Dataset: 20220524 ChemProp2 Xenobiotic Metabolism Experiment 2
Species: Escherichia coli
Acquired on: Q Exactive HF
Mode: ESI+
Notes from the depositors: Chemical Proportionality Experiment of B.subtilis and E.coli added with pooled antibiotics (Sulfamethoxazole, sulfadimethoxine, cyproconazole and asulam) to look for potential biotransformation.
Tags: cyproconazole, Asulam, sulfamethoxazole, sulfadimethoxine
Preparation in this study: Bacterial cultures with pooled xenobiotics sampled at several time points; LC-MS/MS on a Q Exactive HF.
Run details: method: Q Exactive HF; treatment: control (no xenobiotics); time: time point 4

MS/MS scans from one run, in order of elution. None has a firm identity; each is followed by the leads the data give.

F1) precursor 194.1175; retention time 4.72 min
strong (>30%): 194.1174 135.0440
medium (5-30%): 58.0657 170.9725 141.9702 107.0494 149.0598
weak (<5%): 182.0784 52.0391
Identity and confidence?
Tentatively (4-carboxyphenyl)methyl-trimethylazanium, C[N+](C)(C)Cc1ccc(C(=O)O)cc1 (C11H16NO2, [M]+).
Peaks: 194.1174 C11H16NO2+ (precursor); 149.0598 C9H9O2+ loss of C2H7N; 135.0440 C8H7O2+ loss of C3H9N; 107.0494 C7H7O+ loss of C4H9NO; 58.0657 C3H8N+
Candidates for C11H16NO2 [M]+, with the chance of each: 55% (4-carboxyphenyl)methyl-trimethylazanium, C[N+](C)(C)Cc1ccc(C(=O)O)cc1; 6% (3-carboxyphenyl)methyl-trimethylazanium, C[N+](C)(C)Cc1cccc(C(=O)O)c1; 39% something else

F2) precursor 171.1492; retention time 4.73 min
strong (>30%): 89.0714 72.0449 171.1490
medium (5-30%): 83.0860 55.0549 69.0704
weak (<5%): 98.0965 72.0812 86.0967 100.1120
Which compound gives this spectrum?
C9H19N2O+; most likely C9H18N2O as [M+H]+. No structure assigned.
Peaks: 171.1490 C9H19N2O+ (precursor); 89.0714 C3H9N2O+ loss of C6H10; 83.0860 C6H11+ loss of C3H8N2O; 72.0449 C3H6NO+ loss of C6H13N; 69.0704 C5H9+; 55.0549 C4H7+
Candidates for C9H18N2O [M+H]+, with the chance of each: 28% 3-Cyclohexyl-1,1-dimethylurea, CN(C)C(=O)NC1CCCCC1; 72% something else

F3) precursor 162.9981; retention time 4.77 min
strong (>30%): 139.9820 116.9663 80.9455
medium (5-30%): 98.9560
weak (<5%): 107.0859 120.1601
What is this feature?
Reads as inorganic or metal-containing ion.

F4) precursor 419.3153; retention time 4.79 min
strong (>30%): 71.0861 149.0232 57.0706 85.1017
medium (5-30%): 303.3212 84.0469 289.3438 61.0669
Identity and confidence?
C26H43O4+; most likely C26H42O4 as [M+H]+. No structure assigned. Class: Benzene and substituted derivatives.
Peaks: 149.0232 C8H5O3+; 85.1017 C6H13+; 71.0861 C5H11+; 57.0706 C4H9+
Candidates for C26H42O4 [M+H]+, with the chance of each: 30% Diisononyl phthalate, CC(C)CCCCCCOC(=O)c1ccccc1C(=O)OCCCCCCC(C)C; 5% Bis(3,5,5-trimethylhexyl) phthalate, CC(CCOC(=O)c1ccccc1C(=O)OCCC(C)CC(C)(C)C)CC(C)(C)C; 3% bis(2,4-dimethylheptyl) benzene-1,2-dicarboxylate, CCCC(C)CC(C)COC(=O)c1ccccc1C(=O)OCC(C)CC(C)CCC; 62% something else

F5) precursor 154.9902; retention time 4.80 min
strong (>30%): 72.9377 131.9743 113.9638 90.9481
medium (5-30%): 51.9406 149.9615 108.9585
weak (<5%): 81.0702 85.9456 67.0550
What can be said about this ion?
Reads as inorganic or metal-containing ion.

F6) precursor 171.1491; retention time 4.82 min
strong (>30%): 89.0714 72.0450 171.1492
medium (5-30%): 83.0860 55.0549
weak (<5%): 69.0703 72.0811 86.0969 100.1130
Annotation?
C9H19N2O+; most likely C9H18N2O as [M+H]+. No structure assigned.
Peaks: 171.1492 C9H19N2O+ (precursor); 89.0714 C3H9N2O+ loss of C6H10; 83.0860 C6H11+ loss of C3H8N2O; 72.0450 C3H6NO+ loss of C6H13N; 55.0549 C4H7+
Candidates for C9H18N2O [M+H]+, with the chance of each: 28% 3-Cyclohexyl-1,1-dimethylurea, CN(C)C(=O)NC1CCCCC1; 72% something else

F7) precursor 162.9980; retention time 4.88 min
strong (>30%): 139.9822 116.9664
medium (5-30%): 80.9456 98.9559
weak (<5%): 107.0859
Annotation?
Reads as inorganic or metal-containing ion.

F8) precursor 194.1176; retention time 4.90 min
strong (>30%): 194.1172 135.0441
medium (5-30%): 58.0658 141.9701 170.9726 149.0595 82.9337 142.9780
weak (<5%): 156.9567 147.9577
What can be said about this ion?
The ion is C11H16NO2+. This scan alone may not settle the call.
Peaks: 194.1172 C11H16NO2+ (precursor); 149.0595 C9H9O2+ loss of C2H7N; 135.0441 C8H7O2+ loss of C3H9N; 58.0658 C3H8N+

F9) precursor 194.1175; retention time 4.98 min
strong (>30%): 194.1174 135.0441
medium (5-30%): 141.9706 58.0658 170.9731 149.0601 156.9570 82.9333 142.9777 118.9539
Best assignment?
The ion is C11H16NO2+. This scan alone may not settle the call.
Peaks: 194.1174 C11H16NO2+ (precursor); 149.0601 C9H9O2+ loss of C2H7N; 135.0441 C8H7O2+ loss of C3H9N; 58.0658 C3H8N+

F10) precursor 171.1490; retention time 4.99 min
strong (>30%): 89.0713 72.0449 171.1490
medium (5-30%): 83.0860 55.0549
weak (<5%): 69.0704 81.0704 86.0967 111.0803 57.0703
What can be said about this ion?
C9H19N2O+; most likely C9H18N2O as [M+H]+. No structure assigned.
Peaks: 171.1490 C9H19N2O+ (precursor); 89.0713 C3H9N2O+ loss of C6H10; 83.0860 C6H11+ loss of C3H8N2O; 72.0449 C3H6NO+ loss of C6H13N; 69.0704 C5H9+; 55.0549 C4H7+
Candidates for C9H18N2O [M+H]+, with the chance of each: 28% 3-Cyclohexyl-1,1-dimethylurea, CN(C)C(=O)NC1CCCCC1; 72% something else

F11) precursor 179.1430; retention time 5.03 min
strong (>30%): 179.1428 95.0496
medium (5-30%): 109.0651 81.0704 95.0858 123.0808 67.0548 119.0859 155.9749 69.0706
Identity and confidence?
C12H19O+; most likely C12H18O as [M+H]+. No structure assigned.
Peaks: 179.1428 C12H19O+ (precursor); 123.0808 C8H11O+ loss of C4H8; 119.0859 C9H11+ loss of C3H8O; 109.0651 C7H9O+ loss of C5H10; 95.0858 C7H11+ loss of C5H8O; 95.0496 C6H7O+ loss of C6H12; 81.0704 C6H9+ loss of C6H10O; 69.0706 C5H9+; 67.0548 C5H7+

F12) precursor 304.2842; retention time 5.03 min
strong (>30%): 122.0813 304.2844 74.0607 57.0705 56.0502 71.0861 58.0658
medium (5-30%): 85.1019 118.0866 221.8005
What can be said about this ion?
[M+H]+ of C17H37NO3; a weak lead is N,N-bis(2-hydroxyethyl)tridecan-1-amine oxide, CCCCCCCCCCCCC[N+]([O-])(CCO)CCO or something close to it.
Peaks: 304.2844 C17H38NO3+ (precursor); 122.0813 C4H12NO3+; 118.0866 C5H12NO2+; 85.1019 C6H13+; 74.0607 C3H8NO+; 71.0861 C5H11+; 58.0658 C3H8N+; 57.0705 C4H9+; 56.0502 C3H6N+
Candidates for C17H37NO3 [M+H]+, with the chance of each: 51% N,N-bis(2-hydroxyethyl)tridecan-1-amine oxide, CCCCCCCCCCCCC[N+]([O-])(CCO)CCO; 3% CCCCCCCCCCCC(C)[N+]([O-])(CCO)CCO (in silico); 46% something else

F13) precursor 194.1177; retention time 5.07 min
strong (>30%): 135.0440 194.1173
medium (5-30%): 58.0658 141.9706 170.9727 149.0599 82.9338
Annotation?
The ion is C11H16NO2+. This scan alone may not settle the call.
Peaks: 194.1173 C11H16NO2+ (precursor); 149.0599 C9H9O2+ loss of C2H7N; 135.0440 C8H7O2+ loss of C3H9N; 58.0658 C3H8N+

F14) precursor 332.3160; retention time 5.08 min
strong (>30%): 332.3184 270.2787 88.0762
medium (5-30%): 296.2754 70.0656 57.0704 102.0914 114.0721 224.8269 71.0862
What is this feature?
Formula candidates: C19H42NO3+ (score 0.75, explains 61%). If C19H42NO3+: peaks explained: 270.2787 C17H36NO+, 102.0914 C5H12NO+, 88.0762 C4H10NO+, 71.0862 C5H11+, 70.0656 C4H8N+, 57.0704 C4H9+. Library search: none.

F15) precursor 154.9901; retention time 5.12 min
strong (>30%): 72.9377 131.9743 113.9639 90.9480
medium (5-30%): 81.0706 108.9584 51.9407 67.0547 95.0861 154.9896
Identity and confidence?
Reads as inorganic or metal-containing ion.

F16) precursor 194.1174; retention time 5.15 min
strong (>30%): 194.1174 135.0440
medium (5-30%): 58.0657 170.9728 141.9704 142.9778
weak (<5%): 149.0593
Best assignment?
Tentatively (4-carboxyphenyl)methyl-trimethylazanium, C[N+](C)(C)Cc1ccc(C(=O)O)cc1 (C11H16NO2, [M]+).
Peaks: 194.1174 C11H16NO2+ (precursor); 149.0593 C9H9O2+ loss of C2H7N; 135.0440 C8H7O2+ loss of C3H9N; 58.0657 C3H8N+
Candidates for C11H16NO2 [M]+, with the chance of each: 55% (4-carboxyphenyl)methyl-trimethylazanium, C[N+](C)(C)Cc1ccc(C(=O)O)cc1; 6% (3-carboxyphenyl)methyl-trimethylazanium, C[N+](C)(C)Cc1cccc(C(=O)O)c1; 39% something else

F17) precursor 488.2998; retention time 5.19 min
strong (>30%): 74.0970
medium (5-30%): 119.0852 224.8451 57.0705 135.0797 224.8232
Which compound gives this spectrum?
Best ion formula, uncertain: C28H42NO6+. This scan alone may not settle the call.
Peaks: 135.0797 C9H11O+; 119.0852 C9H11+; 74.0970 C4H12N+; 57.0705 C4H9+

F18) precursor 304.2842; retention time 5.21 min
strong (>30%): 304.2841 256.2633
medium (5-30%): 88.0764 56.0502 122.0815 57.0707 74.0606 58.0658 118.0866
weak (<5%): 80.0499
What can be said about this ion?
[M+H]+ of C17H37NO3; a weak lead is N,N-bis(2-hydroxyethyl)tridecan-1-amine oxide, CCCCCCCCCCCCC[N+]([O-])(CCO)CCO or something close to it. Class: Organonitrogen compounds.
Peaks: 304.2841 C17H38NO3+ (precursor); 256.2633 C16H34NO+ loss of CH4O2; 122.0815 C4H12NO3+; 118.0866 C5H12NO2+; 88.0764 C4H10NO+; 80.0499 C5H6N+; 74.0606 C3H8NO+; 58.0658 C3H8N+; 57.0707 C4H9+; 56.0502 C3H6N+
Candidates for C17H37NO3 [M+H]+, with the chance of each: 54% N,N-bis(2-hydroxyethyl)tridecan-1-amine oxide, CCCCCCCCCCCCC[N+]([O-])(CCO)CCO; 46% something else

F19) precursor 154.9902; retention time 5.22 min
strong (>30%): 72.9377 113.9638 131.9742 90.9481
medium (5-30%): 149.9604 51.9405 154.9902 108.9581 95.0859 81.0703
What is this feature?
Reads as inorganic or metal-containing ion.

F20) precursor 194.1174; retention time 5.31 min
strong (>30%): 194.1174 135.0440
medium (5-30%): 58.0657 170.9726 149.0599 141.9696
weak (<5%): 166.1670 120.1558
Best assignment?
Tentatively (4-carboxyphenyl)methyl-trimethylazanium, C[N+](C)(C)Cc1ccc(C(=O)O)cc1 (C11H16NO2, [M]+).
Peaks: 194.1174 C11H16NO2+ (precursor); 149.0599 C9H9O2+ loss of C2H7N; 135.0440 C8H7O2+ loss of C3H9N; 58.0657 C3H8N+
Candidates for C11H16NO2 [M]+, with the chance of each: 56% (4-carboxyphenyl)methyl-trimethylazanium, C[N+](C)(C)Cc1ccc(C(=O)O)cc1; 6% (3-carboxyphenyl)methyl-trimethylazanium, C[N+](C)(C)Cc1cccc(C(=O)O)c1; 38% something else

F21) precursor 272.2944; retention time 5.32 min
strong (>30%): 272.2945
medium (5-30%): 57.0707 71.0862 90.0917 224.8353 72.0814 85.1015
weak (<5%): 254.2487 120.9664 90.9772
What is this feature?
C17H38NO+; most likely C17H37NO as [M+H]+. No structure assigned. This scan alone may not settle the call.
Peaks: 272.2945 C17H38NO+ (precursor); 90.0917 C4H12NO+; 85.1015 C6H13+; 72.0814 C4H10N+; 71.0862 C5H11+; 57.0707 C4H9+
Candidates for C17H37NO [M+H]+, with the chance of each: 10% CCCCCCCCCCCCCC(C)NCCO (in silico); 9% 1-(pentadecan-2-ylamino)ethanol, CCCCCCCCCCCCCC(C)NC(C)O; 81% something else

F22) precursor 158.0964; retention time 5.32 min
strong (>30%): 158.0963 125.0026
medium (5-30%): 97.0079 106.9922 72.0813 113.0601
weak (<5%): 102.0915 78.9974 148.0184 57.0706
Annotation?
Best ion formula, uncertain: C11H12N+. May be an in-source fragment.

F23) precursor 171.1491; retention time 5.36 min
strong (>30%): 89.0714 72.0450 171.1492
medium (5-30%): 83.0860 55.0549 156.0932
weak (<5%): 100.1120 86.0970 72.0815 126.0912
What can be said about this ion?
C9H19N2O+; most likely C9H18N2O as [M+H]+. No structure assigned.
Peaks: 171.1492 C9H19N2O+ (precursor); 100.1120 C6H14N+ loss of C3H5NO; 89.0714 C3H9N2O+ loss of C6H10; 83.0860 C6H11+ loss of C3H8N2O; 72.0450 C3H6NO+ loss of C6H13N; 55.0549 C4H7+
Candidates for C9H18N2O [M+H]+, with the chance of each: 28% 3-Cyclohexyl-1,1-dimethylurea, CN(C)C(=O)NC1CCCCC1; 72% something else

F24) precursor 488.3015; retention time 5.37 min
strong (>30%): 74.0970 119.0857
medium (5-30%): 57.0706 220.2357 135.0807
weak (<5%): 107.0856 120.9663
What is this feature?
Best ion formula, uncertain: C28H42NO6+. This scan alone may not settle the call.
Peaks: 135.0807 C9H11O+; 119.0857 C9H11+; 74.0970 C4H12N+; 57.0706 C4H9+

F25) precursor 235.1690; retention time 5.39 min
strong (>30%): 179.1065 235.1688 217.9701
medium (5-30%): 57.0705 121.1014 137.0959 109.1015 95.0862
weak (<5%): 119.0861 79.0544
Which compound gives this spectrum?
[M+H]+ of C15H22O2, probably 3,5-Ditert-butyl-4-hydroxybenzaldehyde, CC(C)(C)c1cc(C=O)cc(C(C)(C)C)c1O.
Peaks: 235.1688 C15H23O2+ (precursor); 179.1065 C11H15O2+ (piece *c1cc(C=O)cc(C(C)(C)C)c1O); 137.0959 C9H13O+ loss of C6H10O; 121.1014 C9H13+; 119.0861 C9H11+; 109.1015 C8H13+; 95.0862 C7H11+; 57.0705 C4H9+ (piece *C(C)(C)C)
Candidates for C15H22O2 [M+H]+, with the chance of each: 82% 3,5-Ditert-butyl-4-hydroxybenzaldehyde, CC(C)(C)c1cc(C=O)cc(C(C)(C)C)c1O; 6% 3,5-Di-tert-butylsalicylaldehyde, CC(C)(C)c1cc(C=O)c(O)c(C(C)(C)C)c1; 12% something else

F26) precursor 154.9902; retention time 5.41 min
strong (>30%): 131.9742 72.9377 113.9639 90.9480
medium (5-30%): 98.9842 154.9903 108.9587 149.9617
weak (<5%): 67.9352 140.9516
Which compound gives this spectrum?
Reads as inorganic or metal-containing ion.

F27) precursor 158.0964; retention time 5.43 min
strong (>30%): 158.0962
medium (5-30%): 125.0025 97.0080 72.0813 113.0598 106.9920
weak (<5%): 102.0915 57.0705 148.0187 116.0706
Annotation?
Best ion formula, uncertain: C11H12N+. May be an in-source fragment.

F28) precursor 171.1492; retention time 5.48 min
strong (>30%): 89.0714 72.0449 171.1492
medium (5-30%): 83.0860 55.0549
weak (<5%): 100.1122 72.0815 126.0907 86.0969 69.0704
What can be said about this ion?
C9H19N2O+; most likely C9H18N2O as [M+H]+. No structure assigned.
Peaks: 171.1492 C9H19N2O+ (precursor); 100.1122 C6H14N+ loss of C3H5NO; 89.0714 C3H9N2O+ loss of C6H10; 83.0860 C6H11+ loss of C3H8N2O; 72.0449 C3H6NO+ loss of C6H13N; 55.0549 C4H7+
Candidates for C9H18N2O [M+H]+, with the chance of each: 28% 3-Cyclohexyl-1,1-dimethylurea, CN(C)C(=O)NC1CCCCC1; 72% something else

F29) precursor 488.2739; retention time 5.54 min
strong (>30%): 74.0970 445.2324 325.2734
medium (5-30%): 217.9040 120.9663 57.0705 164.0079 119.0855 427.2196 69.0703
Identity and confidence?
Probably LPE 17:1, C22H44NO7P, as [M+Na]+. Another ion of the same compound would help confirm this.
Peaks: 445.2324 C20H39NaO7P+ loss of C2H5N; 325.2734 C20H37O3+; 164.0079 C2H8NNaO4P+; 119.0855 C9H11+; 74.0970 C4H12N+; 69.0703 C5H9+; 57.0705 C4H9+

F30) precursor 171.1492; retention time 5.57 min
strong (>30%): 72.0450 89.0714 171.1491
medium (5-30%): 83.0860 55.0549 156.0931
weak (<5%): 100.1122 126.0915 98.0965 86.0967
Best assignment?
C9H19N2O+; most likely C9H18N2O as [M+H]+. No structure assigned.
Peaks: 171.1491 C9H19N2O+ (precursor); 100.1122 C6H14N+ loss of C3H5NO; 89.0714 C3H9N2O+ loss of C6H10; 83.0860 C6H11+ loss of C3H8N2O; 72.0450 C3H6NO+ loss of C6H13N; 55.0549 C4H7+
Candidates for C9H18N2O [M+H]+, with the chance of each: 28% 3-Cyclohexyl-1,1-dimethylurea, CN(C)C(=O)NC1CCCCC1; 72% something else

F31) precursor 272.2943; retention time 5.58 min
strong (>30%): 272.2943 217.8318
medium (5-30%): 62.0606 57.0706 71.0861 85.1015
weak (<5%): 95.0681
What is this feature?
C17H38NO+; most likely C17H37NO as [M+H]+. No structure assigned.
Peaks: 272.2943 C17H38NO+ (precursor); 85.1015 C6H13+; 71.0861 C5H11+; 62.0606 C2H8NO+; 57.0706 C4H9+
Candidates for C17H37NO [M+H]+, with the chance of each: 12% CCCCCCCCCCCCCC(C)NCCO (in silico); 10% 2-pentadecoxyethanamine, CCCCCCCCCCCCCCCOCCN; 78% something else

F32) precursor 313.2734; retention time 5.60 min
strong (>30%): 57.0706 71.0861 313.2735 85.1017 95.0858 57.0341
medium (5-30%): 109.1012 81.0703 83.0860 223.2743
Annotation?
Probably MG 16:0, C19H38O4, as [M+H-H2O]+.
Peaks: 313.2735 C19H37O3+ (precursor); 109.1012 C8H13+; 95.0858 C7H11+; 85.1017 C6H13+; 83.0860 C6H11+; 81.0703 C6H9+; 71.0861 C5H11+; 57.0706 C4H9+; 57.0341 C3H5O+

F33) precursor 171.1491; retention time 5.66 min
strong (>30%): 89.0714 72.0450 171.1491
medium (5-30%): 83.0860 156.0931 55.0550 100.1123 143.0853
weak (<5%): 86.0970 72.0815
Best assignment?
C9H19N2O+; most likely C9H18N2O as [M+H]+. No structure assigned.
Peaks: 171.1491 C9H19N2O+ (precursor); 100.1123 C6H14N+ loss of C3H5NO; 89.0714 C3H9N2O+ loss of C6H10; 83.0860 C6H11+ loss of C3H8N2O; 72.0450 C3H6NO+ loss of C6H13N; 55.0550 C4H7+
Candidates for C9H18N2O [M+H]+, with the chance of each: 27% 3-Cyclohexyl-1,1-dimethylurea, CN(C)C(=O)NC1CCCCC1; 73% something else

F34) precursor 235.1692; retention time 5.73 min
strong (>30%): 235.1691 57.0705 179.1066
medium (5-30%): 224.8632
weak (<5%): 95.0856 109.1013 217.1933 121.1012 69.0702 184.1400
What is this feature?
[M+H]+ of C15H22O2, probably 3,5-Ditert-butyl-4-hydroxybenzaldehyde, CC(C)(C)c1cc(C=O)cc(C(C)(C)C)c1O.
Peaks: 235.1691 C15H23O2+ (precursor); 179.1066 C11H15O2+ (piece *c1cc(C=O)cc(C(C)(C)C)c1O); 121.1012 C9H13+; 109.1013 C8H13+; 95.0856 C7H11+; 69.0702 C5H9+; 57.0705 C4H9+ (piece *C(C)(C)C)
Candidates for C15H22O2 [M+H]+, with the chance of each: 85% 3,5-Ditert-butyl-4-hydroxybenzaldehyde, CC(C)(C)c1cc(C=O)cc(C(C)(C)C)c1O; 6% 3,5-Di-tert-butylsalicylaldehyde, CC(C)(C)c1cc(C=O)c(O)c(C(C)(C)C)c1; 9% something else
